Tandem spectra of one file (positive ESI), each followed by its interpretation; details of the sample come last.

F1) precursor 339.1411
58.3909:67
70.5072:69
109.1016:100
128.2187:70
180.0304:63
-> Ion formula probably C15H24NaO7+. A better scan would help confirm this. Some main peaks are unassigned, so the spectrum may be mixed. The spectrum may be mixed. Elutes at 0.1 min. Collision energy 30.

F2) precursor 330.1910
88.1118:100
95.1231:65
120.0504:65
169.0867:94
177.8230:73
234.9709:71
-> Composition C16H28NO6+; not identified further. A better scan would help confirm this. Some main peaks are unassigned, so the spectrum may be mixed. The spectrum may be mixed. Elutes at 0.1 min. Collision energy 30.

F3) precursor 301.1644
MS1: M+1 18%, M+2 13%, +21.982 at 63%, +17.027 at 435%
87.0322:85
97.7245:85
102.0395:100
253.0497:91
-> Ion formula probably C15H25O6+. A better scan would help confirm this. Some main peaks are unassigned, so the spectrum may be mixed. Elutes at 0.1 min. Collision energy 30.

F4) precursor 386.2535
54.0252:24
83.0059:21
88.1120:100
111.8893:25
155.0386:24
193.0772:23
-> Ion formula probably C20H36NO6+. Some main peaks are unassigned, so the spectrum may be mixed. The spectrum may be mixed. Elutes at 0.1 min. Collision energy 30.

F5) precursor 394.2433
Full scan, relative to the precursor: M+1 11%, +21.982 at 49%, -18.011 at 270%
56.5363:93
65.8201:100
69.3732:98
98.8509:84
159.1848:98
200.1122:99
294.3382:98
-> Ion formula probably C18H36NO8+. Another ion of the same compound would help confirm this. Some main peaks are unassigned, so the spectrum may be mixed. Elutes at 0.1 min. Collision energy 30.

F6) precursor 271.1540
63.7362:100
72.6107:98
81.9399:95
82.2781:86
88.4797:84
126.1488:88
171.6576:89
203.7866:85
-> Composition C14H23O5+; not identified further. A better scan would help confirm this. Some main peaks are unassigned, so the spectrum may be mixed. The spectrum may be mixed. Elutes at 0.1 min. Collision energy 30.

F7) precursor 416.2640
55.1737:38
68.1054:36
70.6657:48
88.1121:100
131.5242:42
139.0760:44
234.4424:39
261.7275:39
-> Ion formula probably C21H38NO7+. A better scan would help confirm this. Some main peaks are unassigned, so the spectrum may be mixed. The spectrum may be mixed. Elutes at 0.1 min. Collision energy 30.

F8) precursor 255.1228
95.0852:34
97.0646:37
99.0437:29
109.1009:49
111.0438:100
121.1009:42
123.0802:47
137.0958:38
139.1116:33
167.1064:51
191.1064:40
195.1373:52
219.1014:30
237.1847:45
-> Ion C13H19O5+, likely [M+H]+ of C13H18O5; structure open. The spectrum may be mixed. Elutes at 0.1 min. Collision energy 30.
Assigned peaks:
219.1014 C13H15O3+ loss of 2 H2O
191.1064 C12H15O2+ loss of CH2O2 + H2O
167.1064 C10H15O2+ loss of C3H4O3
139.1116 C9H15O+ loss of C4H4O4
137.0958 C9H13O+ loss of C4H6O4
123.0802 C8H11O+ loss of C5H8O4
121.1009 C9H13+ loss of C4H6O5
111.0438 C6H7O2+ loss of C7H12O3
109.1009 C8H13+ loss of C5H6O5
99.0437 C5H7O2+ loss of C8H12O3
97.0646 C6H9O+ loss of C7H10O4
95.0852 C7H11+ loss of C6H8O5

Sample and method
Species: Caenorhabditis elegans
Mass spectrometer: Thermo Orbitrap ID-X Tribrid
Study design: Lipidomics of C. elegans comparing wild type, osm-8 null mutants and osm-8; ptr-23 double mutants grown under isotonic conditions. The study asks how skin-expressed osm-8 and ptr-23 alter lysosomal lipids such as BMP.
Medium: NGM plates with OP50, 51 mM NaCl
Time: day 1 adult
Genotype: osm-8(dr170) mutant
Method: positive mode lipidomics, C18
Material: whole worms (day 1 adults)
Project: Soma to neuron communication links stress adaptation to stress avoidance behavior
